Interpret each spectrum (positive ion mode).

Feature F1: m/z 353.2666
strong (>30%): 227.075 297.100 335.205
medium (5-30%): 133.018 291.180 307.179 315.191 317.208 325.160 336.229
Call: Tentative composition C21H37O4+. Another ion of the same compound would help confirm this. Some main peaks are unassigned, so the spectrum may be mixed. It comes off at 16.8 min.

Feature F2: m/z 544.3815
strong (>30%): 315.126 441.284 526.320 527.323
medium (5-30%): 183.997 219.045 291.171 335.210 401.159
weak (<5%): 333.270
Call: Tentative composition C29H54NO8+. This scan alone may not settle the call. Some main peaks are unassigned, so the spectrum may be mixed. It comes off at 16.8 min.

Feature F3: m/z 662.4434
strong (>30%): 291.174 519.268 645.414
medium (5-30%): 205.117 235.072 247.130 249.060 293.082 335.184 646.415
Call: Ion formula C34H64NO11+; adduct and structure open. This scan alone may not settle the call. It comes off at 16.9 min.

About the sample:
Sample origin: Homo sapiens
Acquired on: LTQ Orbitrap Velos
Preparation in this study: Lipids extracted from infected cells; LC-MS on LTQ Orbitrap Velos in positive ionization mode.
Dose: MOI 5
Treatment: icSARS-CoV delta ORF6 mutant infection
Time: 0 h post-infection
Method: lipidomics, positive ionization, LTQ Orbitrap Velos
Material: cells
Strain: 2B4
Dataset: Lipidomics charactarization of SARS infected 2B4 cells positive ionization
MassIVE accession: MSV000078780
